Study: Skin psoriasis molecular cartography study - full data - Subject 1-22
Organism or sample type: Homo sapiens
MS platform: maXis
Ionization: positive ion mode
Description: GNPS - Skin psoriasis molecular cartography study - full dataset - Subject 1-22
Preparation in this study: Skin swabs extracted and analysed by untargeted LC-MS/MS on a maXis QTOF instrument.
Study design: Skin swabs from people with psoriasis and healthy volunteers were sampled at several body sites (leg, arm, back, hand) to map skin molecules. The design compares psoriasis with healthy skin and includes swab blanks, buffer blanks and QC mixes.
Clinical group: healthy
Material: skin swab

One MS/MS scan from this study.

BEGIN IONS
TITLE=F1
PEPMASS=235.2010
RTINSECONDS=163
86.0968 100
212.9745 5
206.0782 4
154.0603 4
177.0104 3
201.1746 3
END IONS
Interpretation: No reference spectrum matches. Ranked ion formulas (unconfirmed): C11H27N2O3+ 0.15. Small ions: 86.0968 C5H12N+.
